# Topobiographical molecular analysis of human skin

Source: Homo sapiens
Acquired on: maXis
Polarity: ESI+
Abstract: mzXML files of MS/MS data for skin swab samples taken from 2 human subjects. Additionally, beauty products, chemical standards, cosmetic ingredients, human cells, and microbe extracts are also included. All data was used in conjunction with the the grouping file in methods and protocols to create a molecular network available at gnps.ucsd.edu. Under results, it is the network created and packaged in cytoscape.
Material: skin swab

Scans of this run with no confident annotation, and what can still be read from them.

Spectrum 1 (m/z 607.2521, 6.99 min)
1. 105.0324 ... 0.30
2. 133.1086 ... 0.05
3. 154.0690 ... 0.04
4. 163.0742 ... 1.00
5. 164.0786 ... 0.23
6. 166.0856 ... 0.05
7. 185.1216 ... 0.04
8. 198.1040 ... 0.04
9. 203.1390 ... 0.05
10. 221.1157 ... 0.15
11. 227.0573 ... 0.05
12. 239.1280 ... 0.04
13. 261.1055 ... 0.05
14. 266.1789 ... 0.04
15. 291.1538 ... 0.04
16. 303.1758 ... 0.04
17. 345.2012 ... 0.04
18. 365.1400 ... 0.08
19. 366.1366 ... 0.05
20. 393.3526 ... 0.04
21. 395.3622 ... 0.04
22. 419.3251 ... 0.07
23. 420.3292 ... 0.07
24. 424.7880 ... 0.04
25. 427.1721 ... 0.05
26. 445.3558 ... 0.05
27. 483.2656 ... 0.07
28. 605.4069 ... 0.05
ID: Tentative composition C34H39O10+. Another ion of the same compound would help confirm this.
Annotated peaks: m/z 427.1721 C24H27O7+ loss of C10H12O3; m/z 345.2012 C21H29O4+; m/z 239.1280 C13H19O4+; m/z 221.1157 C13H17O3+; m/z 163.0742 C10H11O2+; m/z 105.0324 C7H5O+

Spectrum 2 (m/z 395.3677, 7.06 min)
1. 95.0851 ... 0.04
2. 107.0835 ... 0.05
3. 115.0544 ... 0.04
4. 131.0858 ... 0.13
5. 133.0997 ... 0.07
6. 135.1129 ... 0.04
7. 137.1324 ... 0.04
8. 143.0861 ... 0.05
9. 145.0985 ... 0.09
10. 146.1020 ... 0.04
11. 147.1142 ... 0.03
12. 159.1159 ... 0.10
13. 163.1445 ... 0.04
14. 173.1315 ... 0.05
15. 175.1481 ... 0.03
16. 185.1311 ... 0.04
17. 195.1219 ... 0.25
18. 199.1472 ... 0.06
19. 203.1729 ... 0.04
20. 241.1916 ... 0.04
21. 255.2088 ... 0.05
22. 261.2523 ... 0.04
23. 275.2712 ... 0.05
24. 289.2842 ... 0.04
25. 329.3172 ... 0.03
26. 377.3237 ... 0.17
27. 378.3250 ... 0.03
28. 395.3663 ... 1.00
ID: Tentative composition C29H47+.
Annotated peaks: m/z 395.3663 C29H47+ precursor; m/z 329.3172 C24H41+ loss of C5H6; m/z 289.2842 C21H37+ loss of C8H10; m/z 275.2712 C20H35+ loss of C9H12; m/z 255.2088 C19H27+ loss of C10H20; m/z 241.1916 C18H25+ loss of C11H22; m/z 199.1472 C15H19+ loss of C14H28; m/z 185.1311 C14H17+; m/z 175.1481 C13H19+; m/z 173.1315 C13H17+; m/z 159.1159 C12H15+; m/z 147.1142 C11H15+; m/z 145.0985 C11H13+; m/z 143.0861 C11H11+; m/z 137.1324 C10H17+; m/z 133.0997 C10H13+; m/z 131.0858 C10H11+; m/z 115.0544 C9H7+; m/z 107.0835 C8H11+; m/z 95.0851 C7H11+
Ranked candidates: Ikshusterol, CCC(CCC(C)C1CCC2C3C(O)C=C4CC(O)CCC4(C)C3CCC12C)C(C)C as [M+H-2H2O]+ (15%); CCC(CCC(C)C1CCC2C3C=CC4=CC=CCC4(C)C3CCC12C)C(C)C as [M+H]+ (14%); CCC(CCC(C)C1CCC2C3CCc4c(C)cccc4C3CCC12C)C(C)C as [M+H]+ (5%); none of these (66%)

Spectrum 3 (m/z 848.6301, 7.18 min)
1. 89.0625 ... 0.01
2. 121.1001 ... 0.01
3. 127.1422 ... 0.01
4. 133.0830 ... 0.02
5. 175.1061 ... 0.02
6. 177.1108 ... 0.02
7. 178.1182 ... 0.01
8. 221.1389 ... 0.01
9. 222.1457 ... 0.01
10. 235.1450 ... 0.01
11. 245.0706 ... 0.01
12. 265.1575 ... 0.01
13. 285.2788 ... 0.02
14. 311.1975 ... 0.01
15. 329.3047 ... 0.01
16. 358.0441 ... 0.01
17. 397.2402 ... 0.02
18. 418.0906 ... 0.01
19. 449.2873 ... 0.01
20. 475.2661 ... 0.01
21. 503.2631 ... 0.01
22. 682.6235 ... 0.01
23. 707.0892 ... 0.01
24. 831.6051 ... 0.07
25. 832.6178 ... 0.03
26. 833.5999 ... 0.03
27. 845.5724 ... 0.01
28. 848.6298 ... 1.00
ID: Ion formula C42H90NO15+; adduct and structure open. This scan alone may not settle the call.

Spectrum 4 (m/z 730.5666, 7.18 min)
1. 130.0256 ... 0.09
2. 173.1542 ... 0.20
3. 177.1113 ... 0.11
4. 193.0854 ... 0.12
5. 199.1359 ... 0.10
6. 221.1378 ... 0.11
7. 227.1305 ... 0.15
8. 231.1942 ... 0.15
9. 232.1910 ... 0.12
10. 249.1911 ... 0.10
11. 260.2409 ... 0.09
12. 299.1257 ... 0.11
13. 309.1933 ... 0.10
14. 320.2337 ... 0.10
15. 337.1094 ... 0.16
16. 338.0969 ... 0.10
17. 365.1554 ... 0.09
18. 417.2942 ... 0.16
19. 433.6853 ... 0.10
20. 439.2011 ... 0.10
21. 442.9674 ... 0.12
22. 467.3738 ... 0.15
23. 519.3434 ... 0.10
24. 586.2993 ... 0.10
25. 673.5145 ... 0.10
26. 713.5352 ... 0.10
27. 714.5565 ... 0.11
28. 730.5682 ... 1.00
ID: Tentative composition C37H80NO12+. Another ion of the same compound would help confirm this.

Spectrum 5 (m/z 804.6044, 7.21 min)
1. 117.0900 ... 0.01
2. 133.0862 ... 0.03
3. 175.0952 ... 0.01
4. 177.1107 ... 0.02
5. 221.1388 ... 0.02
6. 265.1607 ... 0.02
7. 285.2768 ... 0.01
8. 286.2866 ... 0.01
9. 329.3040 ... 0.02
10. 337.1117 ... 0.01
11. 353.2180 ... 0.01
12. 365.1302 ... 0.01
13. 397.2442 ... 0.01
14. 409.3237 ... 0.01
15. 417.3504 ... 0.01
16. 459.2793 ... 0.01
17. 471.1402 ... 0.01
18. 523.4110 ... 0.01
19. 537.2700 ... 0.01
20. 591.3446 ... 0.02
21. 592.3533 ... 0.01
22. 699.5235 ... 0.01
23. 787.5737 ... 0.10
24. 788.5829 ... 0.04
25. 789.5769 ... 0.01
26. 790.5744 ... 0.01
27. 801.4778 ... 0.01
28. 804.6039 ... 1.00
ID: Ion C40H86NO14+, likely [M+NH4]+ of C40H82O14; structure open. Likely class: Organooxygen compounds.
Annotated peaks: m/z 804.6039 C40H86NO14+ precursor; m/z 787.5737 C40H83O14+ loss of NH3; m/z 699.5235 C36H75O12+ loss of C4H11NO2; m/z 592.3533 C25H54NO14+; m/z 459.2793 C20H43O11+; m/z 337.1117 C13H21O10+; m/z 329.3040 C20H41O3+; m/z 285.2768 C18H37O2+; m/z 265.1607 C12H25O6+; m/z 221.1388 C10H21O5+; m/z 177.1107 C8H17O4+; m/z 175.0952 C8H15O4+; m/z 133.0862 C6H13O3+; m/z 117.0900 C6H13O2+
Ranked candidates for C40H82O14 [M+NH4]+: CCCCCCCCCCCCCCOCCOCCOCCOCCOCCOCCOCCOCCOCCOCCOCCOCCOCCO (41%); none of these (59%)

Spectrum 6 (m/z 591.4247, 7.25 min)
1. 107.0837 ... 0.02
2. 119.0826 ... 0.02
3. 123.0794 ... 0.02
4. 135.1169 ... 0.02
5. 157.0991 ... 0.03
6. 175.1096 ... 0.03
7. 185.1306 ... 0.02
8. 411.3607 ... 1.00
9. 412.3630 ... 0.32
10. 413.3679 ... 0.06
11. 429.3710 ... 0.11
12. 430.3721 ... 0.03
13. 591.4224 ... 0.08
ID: [M+H]+ of C35H58O7; a weak lead is CCC(CCC(C)C1CCC2C3C(=O)C=C4CC(OC5OC(CO)C(O)C(O)C5O)CCC4(C)C3CCC12C)C(C)C or something close to it. Likely class: Steroids and steroid derivatives.
Annotated peaks: m/z 591.4224 C35H59O7+ precursor; m/z 429.3710 C29H49O2+ loss of C6H10O5; m/z 411.3607 C29H47O+ loss of C6H12O6
Ranked candidates for C35H58O7 [M+H]+: CCC(CCC(C)C1CCC2C3C(=O)C=C4CC(OC5OC(CO)C(O)C(O)C5O)CCC4(C)C3CCC12C)C(C)C (58%); none of these (42%)

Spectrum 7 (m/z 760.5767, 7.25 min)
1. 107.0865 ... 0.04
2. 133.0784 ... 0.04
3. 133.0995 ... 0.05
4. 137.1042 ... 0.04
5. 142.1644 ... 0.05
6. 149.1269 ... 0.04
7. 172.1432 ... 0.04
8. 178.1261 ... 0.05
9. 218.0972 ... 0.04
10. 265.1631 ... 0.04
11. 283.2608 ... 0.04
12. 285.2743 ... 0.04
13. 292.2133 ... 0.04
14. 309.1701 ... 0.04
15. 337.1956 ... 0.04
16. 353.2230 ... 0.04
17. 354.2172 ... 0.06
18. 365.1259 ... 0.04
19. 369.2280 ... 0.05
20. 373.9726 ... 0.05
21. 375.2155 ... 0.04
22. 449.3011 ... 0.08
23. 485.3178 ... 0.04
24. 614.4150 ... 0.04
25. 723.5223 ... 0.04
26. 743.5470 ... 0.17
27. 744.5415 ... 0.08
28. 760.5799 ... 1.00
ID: Ion formula C38H82NO13+; adduct and structure open. This scan alone may not settle the call.
Annotated peaks: m/z 760.5799 C38H82NO13+ precursor; m/z 744.5415 C37H78NO13+ loss of CH4; m/z 743.5470 C38H79O13+ loss of NH3; m/z 375.2155 C22H31O5+; m/z 365.1259 C11H25O13+; m/z 353.2230 C27H29+; m/z 309.1701 C17H25O5+; m/z 292.2133 C14H30NO5+; m/z 285.2743 C18H37O2+; m/z 283.2608 C18H35O2+; m/z 265.1631 C12H25O6+; m/z 218.0972 C16H12N+; m/z 133.0995 C10H13+; m/z 107.0865 C8H11+

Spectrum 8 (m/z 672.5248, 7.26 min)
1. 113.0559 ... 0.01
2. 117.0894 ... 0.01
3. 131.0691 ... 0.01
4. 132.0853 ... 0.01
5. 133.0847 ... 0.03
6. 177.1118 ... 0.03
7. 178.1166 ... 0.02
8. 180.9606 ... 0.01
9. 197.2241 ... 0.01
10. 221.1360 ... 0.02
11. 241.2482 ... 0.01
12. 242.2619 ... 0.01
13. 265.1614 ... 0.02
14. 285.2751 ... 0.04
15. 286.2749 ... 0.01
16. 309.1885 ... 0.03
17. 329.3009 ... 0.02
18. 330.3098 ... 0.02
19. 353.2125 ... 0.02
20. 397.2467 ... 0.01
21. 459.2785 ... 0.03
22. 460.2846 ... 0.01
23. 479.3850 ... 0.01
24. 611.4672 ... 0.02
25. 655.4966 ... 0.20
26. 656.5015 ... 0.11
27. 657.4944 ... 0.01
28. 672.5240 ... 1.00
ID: [M+NH4]+ of C34H70O11; a weak lead is CCCCCCCCCCCCCCOCCOCCOCCOCCOCCOCCOCCOCCOCCOCCO or something close to it. Likely class: Organooxygen compounds.
Annotated peaks: m/z 672.5240 C34H74NO11+ precursor; m/z 655.4966 C34H71O11+ loss of NH3; m/z 611.4672 C32H67O10+ loss of C2H7NO; m/z 459.2785 C20H43O11+; m/z 329.3009 C20H41O3+; m/z 309.1885 C14H29O7+; m/z 286.2749 C17H36NO2+; m/z 285.2751 C18H37O2+; m/z 265.1614 C12H25O6+; m/z 221.1360 C10H21O5+; m/z 197.2241 C14H29+; m/z 177.1118 C8H17O4+; m/z 133.0847 C6H13O3+; m/z 117.0894 C6H13O2+
Ranked candidates for C34H70O11 [M+NH4]+: CCCCCCCCCCCCCCOCCOCCOCCOCCOCCOCCOCCOCCOCCOCCO (52%); none of these (48%)

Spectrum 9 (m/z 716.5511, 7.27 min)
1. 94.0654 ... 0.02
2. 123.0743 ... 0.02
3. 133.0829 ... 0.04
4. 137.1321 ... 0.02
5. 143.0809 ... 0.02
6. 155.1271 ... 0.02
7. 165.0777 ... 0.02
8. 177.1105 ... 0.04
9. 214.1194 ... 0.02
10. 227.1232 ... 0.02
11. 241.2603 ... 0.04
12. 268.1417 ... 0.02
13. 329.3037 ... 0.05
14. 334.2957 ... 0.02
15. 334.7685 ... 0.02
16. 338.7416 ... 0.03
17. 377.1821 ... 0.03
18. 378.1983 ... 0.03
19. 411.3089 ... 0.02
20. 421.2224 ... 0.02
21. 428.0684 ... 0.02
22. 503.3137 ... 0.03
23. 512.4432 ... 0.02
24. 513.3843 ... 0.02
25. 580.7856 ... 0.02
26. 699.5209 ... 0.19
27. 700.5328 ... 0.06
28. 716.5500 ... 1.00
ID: Tentative composition C36H78NO12+. This scan alone may not settle the call.

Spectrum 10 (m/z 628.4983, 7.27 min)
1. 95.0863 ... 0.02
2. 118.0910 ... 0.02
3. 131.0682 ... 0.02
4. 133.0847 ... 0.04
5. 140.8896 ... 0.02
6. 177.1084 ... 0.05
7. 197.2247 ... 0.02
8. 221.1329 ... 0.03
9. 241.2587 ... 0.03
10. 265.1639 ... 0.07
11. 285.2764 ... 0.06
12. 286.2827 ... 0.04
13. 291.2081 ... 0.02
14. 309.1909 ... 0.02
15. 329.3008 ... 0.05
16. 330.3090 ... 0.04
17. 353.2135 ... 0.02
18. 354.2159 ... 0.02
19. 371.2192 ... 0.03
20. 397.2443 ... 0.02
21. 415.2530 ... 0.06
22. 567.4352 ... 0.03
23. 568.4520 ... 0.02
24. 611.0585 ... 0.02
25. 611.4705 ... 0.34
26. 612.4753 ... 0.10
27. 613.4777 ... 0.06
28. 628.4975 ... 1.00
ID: [M+NH4]+ of C32H66O10; a weak lead is CCCCCCCCCCCCCCOCCOCCOCCOCCOCCOCCOCCOCCOCCO or something close to it. This scan alone may not settle the call.
Annotated peaks: m/z 628.4975 C32H70NO10+ precursor; m/z 611.4705 C32H67O10+ loss of NH3; m/z 415.2530 C18H39O10+; m/z 329.3008 C20H41O3+; m/z 309.1909 C14H29O7+; m/z 291.2081 C22H27+; m/z 285.2764 C18H37O2+; m/z 265.1639 C12H25O6+; m/z 221.1329 C17H17+; m/z 197.2247 C14H29+; m/z 133.0847 C6H13O3+; m/z 131.0682 C6H11O3+; m/z 95.0863 C7H11+
Ranked candidates for C32H66O10 [M+NH4]+: CCCCCCCCCCCCCCOCCOCCOCCOCCOCCOCCOCCOCCOCCO (63%); none of these (37%)

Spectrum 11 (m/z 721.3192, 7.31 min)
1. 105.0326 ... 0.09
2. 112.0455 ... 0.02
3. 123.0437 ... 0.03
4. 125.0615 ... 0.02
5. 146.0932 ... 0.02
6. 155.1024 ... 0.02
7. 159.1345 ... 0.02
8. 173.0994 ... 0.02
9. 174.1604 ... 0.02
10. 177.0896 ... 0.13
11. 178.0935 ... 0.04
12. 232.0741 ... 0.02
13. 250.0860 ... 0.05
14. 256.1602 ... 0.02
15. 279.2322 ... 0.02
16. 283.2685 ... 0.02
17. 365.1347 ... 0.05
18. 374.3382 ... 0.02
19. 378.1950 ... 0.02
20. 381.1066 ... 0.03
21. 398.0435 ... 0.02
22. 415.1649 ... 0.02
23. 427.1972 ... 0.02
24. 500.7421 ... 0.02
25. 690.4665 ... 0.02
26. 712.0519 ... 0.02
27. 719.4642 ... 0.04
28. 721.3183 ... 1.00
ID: Ion C38H50NaO12+, likely [M+Na]+ of C38H50O12; structure open. This scan alone may not settle the call.
Annotated peaks: m/z 721.3183 C38H50NaO12+ precursor; m/z 427.1972 C21H31O9+; m/z 279.2322 C18H31O2+; m/z 155.1024 C7H16NaO2+; m/z 123.0437 C7H7O2+; m/z 105.0326 C7H5O+

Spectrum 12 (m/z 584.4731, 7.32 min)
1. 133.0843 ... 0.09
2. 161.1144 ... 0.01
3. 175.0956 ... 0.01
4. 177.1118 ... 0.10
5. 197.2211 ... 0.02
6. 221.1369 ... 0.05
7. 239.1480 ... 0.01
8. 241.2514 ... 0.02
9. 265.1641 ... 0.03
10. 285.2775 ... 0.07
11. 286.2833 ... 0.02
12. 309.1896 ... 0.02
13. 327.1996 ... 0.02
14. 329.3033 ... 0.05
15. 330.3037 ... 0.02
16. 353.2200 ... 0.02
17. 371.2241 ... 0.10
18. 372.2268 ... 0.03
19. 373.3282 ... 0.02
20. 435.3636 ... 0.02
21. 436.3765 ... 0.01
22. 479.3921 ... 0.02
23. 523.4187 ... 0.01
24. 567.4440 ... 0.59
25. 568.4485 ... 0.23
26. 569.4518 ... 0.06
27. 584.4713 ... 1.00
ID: [M+NH4]+ of C30H62O9; a weak lead is CCCCCCCCCCCCCCOCCOCCOCCOCCOCCOCCOCCOCCO or something close to it. Likely class: Organooxygen compounds.
Annotated peaks: m/z 584.4713 C30H66NO9+ precursor; m/z 567.4440 C30H63O9+ loss of NH3; m/z 371.2241 C16H35O9+; m/z 327.1996 C14H31O8+; m/z 285.2775 C18H37O2+; m/z 265.1641 C12H25O6+; m/z 241.2514 C16H33O+; m/z 221.1369 C10H21O5+; m/z 177.1118 C8H17O4+; m/z 133.0843 C6H13O3+
Ranked candidates for C30H62O9 [M+NH4]+: CCCCCCCCCCCCCCOCCOCCOCCOCCOCCOCCOCCOCCO (51%); none of these (49%)

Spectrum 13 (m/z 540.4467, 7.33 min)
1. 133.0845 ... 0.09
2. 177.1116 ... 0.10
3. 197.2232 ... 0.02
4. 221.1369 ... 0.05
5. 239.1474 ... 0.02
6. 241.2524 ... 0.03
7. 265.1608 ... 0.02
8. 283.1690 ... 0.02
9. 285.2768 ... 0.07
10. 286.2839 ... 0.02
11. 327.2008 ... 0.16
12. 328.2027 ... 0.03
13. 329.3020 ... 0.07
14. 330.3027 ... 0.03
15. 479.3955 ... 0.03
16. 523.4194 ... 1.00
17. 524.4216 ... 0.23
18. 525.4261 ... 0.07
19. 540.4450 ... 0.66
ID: [M+NH4]+ of C28H58O8; a weak lead is CCCCCCCCCCCCCCOCCOCCOCCOCCOCCOCCOCCO or something close to it.
Annotated peaks: m/z 540.4450 C28H62NO8+ precursor; m/z 523.4194 C28H59O8+ loss of NH3; m/z 327.2008 C14H31O8+; m/z 285.2768 C18H37O2+
Ranked candidates for C28H58O8 [M+NH4]+: CCCCCCCCCCCCCCOCCOCCOCCOCCOCCOCCOCCO (64%); none of these (36%)

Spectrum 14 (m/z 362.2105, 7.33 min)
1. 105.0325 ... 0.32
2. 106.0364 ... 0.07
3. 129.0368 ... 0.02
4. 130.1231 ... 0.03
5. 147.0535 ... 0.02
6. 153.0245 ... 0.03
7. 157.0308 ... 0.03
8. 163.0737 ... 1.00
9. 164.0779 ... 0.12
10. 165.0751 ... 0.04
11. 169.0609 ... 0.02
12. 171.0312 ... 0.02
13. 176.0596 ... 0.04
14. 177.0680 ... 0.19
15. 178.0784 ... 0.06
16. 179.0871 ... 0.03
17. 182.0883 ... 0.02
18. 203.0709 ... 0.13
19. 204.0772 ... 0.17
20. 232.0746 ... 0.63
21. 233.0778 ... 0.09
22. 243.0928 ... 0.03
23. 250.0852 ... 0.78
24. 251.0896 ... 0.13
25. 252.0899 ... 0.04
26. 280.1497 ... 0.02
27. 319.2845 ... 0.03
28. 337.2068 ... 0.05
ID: Likely Octocrylene, CCCCC(CC)COC(=O)C(C#N)=C(c1ccccc1)c1ccccc1 (C24H27NO2, [M+H]+). Likely class: Benzene and substituted derivatives. This scan alone may not settle the call.
Annotated peaks: m/z 250.0852 C16H12NO2+ (*OC(=O)C(C#N)=C(c1ccccc1)c1ccccc1); m/z 232.0746 C16H10NO+ (*C(=O)C(C#N)=C(c1ccccc1)c1ccccc1); m/z 204.0772 C15H10N+ (*C(C#N)=C(c1ccccc1)c1ccccc1); m/z 177.0680 C14H9+ loss of C10H19NO2; m/z 163.0737 C10H11O2+ loss of C14H17N; m/z 105.0325 C7H5O+
Ranked candidates for C24H27NO2 [M+H]+: Octocrylene, CCCCC(CC)COC(=O)C(C#N)=C(c1ccccc1)c1ccccc1 (72%); octan-2-yl 2-cyano-3,3-diphenylprop-2-enoate, CCCCCCC(C)OC(=O)C(C#N)=C(c1ccccc1)c1ccccc1 (6%); octyl 2-cyano-3,3-diphenylprop-2-enoate, CCCCCCCCOC(=O)C(C#N)=C(c1ccccc1)c1ccccc1 (4%); none of these (18%)

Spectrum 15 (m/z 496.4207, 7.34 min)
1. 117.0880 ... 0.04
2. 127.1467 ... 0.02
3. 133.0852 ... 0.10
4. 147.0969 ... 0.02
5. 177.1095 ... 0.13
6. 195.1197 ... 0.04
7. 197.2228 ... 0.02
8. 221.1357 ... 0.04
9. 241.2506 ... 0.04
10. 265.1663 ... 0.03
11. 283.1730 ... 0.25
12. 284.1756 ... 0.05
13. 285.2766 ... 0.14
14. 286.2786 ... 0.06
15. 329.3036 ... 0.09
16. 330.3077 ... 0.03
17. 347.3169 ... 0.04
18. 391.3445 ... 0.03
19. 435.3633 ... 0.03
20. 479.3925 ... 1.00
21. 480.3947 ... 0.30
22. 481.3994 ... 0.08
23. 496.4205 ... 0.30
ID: [M+NH4]+ of C26H54O7; a weak lead is 3,6,9,12,15,18-Hexaoxadotriacontan-1-ol, CCCCCCCCCCCCCCOCCOCCOCCOCCOCCOCCO or something close to it. Likely class: Organooxygen compounds.
Annotated peaks: m/z 496.4205 C26H58NO7+ precursor; m/z 479.3925 C26H55O7+ loss of NH3; m/z 283.1730 C12H27O7+
Ranked candidates for C26H54O7 [M+NH4]+: 3,6,9,12,15,18-Hexaoxadotriacontan-1-ol, CCCCCCCCCCCCCCOCCOCCOCCOCCOCCOCCO (52%); none of these (48%)

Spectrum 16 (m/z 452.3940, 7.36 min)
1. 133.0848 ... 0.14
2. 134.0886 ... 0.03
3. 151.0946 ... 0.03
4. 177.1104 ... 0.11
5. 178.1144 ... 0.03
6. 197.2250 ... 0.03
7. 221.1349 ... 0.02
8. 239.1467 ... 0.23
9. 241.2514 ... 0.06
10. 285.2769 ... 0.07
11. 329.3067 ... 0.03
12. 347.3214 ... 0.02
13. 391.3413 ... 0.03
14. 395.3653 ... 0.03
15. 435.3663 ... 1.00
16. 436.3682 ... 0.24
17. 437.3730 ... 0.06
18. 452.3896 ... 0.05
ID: [M+NH4]+ of C24H50O6; a weak lead is CCCCCCCCCCCCCCOCCOCCOCCOCCOCCO or something close to it. Likely class: Organooxygen compounds.
Annotated peaks: m/z 452.3896 C24H54NO6+ precursor; m/z 435.3663 C24H51O6+ loss of NH3; m/z 241.2514 C16H33O+; m/z 239.1467 C10H23O6+
Ranked candidates for C24H50O6 [M+NH4]+: CCCCCCCCCCCCCCOCCOCCOCCOCCOCCO (51%); none of these (49%)

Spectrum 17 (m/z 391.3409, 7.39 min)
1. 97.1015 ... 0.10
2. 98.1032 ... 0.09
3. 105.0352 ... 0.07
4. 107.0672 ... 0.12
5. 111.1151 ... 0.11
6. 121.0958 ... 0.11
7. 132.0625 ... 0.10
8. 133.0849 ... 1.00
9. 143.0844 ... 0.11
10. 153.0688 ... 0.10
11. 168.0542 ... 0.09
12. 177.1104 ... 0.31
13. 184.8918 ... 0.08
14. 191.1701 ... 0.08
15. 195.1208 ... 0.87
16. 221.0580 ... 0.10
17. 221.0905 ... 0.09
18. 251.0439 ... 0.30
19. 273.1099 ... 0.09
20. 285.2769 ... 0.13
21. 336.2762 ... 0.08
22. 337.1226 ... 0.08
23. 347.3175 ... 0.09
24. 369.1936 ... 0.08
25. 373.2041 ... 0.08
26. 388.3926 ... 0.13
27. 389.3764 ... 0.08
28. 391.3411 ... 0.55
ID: Ion C22H47O5+, likely [M+H]+ of C22H46O5; structure open.
Annotated peaks: m/z 391.3411 C22H47O5+ precursor; m/z 347.3175 C20H43O4+ loss of C2H4O; m/z 285.2769 C18H37O2+ loss of C4H10O3; m/z 195.1208 C8H19O5+ loss of C14H28; m/z 111.1151 C8H15+; m/z 97.1015 C7H13+
Ranked candidates for C22H46O5 [M+H]+: 2-[2-[2-(2-tetradecoxyethoxy)ethoxy]ethoxy]ethanol, CCCCCCCCCCCCCCOCCOCCOCCOCCO (38%); 2-[2-[2-(2-tetradecan-6-yloxyethoxy)ethoxy]ethoxy]ethanol, CCCCCCCCC(CCCCC)OCCOCCOCCOCCO (8%); 2-[2-[2-(2-tetradecan-7-yloxyethoxy)ethoxy]ethoxy]ethanol, CCCCCCCC(CCCCCC)OCCOCCOCCOCCO (6%); 2-[2-[2-(2-tetradecan-4-yloxyethoxy)ethoxy]ethoxy]ethanol, CCCCCCCCCCC(CCC)OCCOCCOCCOCCO (4%); 1-[2-[2-(2-hydroxyethoxy)ethoxy]ethoxy]hexadecan-2-ol, CCCCCCCCCCCCCCC(O)COCCOCCOCCO (4%); none of these (40%)

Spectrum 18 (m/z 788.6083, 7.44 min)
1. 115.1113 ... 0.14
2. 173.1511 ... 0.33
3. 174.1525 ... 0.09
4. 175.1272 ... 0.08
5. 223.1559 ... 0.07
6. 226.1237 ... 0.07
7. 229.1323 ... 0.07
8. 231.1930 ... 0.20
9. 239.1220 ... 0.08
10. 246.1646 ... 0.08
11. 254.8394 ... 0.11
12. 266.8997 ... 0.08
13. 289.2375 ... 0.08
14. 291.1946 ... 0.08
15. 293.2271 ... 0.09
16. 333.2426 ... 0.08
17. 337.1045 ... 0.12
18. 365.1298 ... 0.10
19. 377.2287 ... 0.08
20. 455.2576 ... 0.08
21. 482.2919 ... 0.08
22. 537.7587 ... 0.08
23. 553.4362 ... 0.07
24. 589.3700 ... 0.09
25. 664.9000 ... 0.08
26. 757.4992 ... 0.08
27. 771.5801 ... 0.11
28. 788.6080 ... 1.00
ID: Tentative composition C40H86NO13+. Another ion of the same compound would help confirm this.

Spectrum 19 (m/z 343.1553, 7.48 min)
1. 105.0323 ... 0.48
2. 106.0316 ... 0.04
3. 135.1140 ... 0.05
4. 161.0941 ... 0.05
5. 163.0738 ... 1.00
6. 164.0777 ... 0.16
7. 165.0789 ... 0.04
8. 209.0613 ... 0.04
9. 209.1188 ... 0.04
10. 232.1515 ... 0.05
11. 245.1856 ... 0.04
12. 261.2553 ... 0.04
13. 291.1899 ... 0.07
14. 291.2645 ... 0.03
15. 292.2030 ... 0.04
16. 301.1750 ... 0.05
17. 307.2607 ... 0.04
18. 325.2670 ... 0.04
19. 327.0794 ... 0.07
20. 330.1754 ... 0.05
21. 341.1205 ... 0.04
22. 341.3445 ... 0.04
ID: Tentatively Di(propylene glycol) dibenzoate, CC(COCC(C)OC(=O)c1ccccc1)OC(=O)c1ccccc1 (C20H22O5, [M+H]+). This scan alone may not settle the call.
Annotated peaks: m/z 163.0738 C10H11O2+ loss of C10H12O3; m/z 161.0941 C11H13O+ loss of C9H10O4; m/z 105.0323 C7H5O+
Ranked candidates for C20H22O5 [M+H]+: Di(propylene glycol) dibenzoate, CC(COCC(C)OC(=O)c1ccccc1)OC(=O)c1ccccc1 (56%); 2-(2-benzoyloxypropoxy)propyl benzoate, CC(COC(=O)c1ccccc1)OCC(C)OC(=O)c1ccccc1 (7%); 3-(3-benzoyloxypropoxy)propyl benzoate, O=C(OCCCOCCCOC(=O)c1ccccc1)c1ccccc1 (6%); 2-(1-benzoyloxypropan-2-yloxy)propyl benzoate, CC(COC(=O)c1ccccc1)OC(C)COC(=O)c1ccccc1 (6%); none of these (25%)
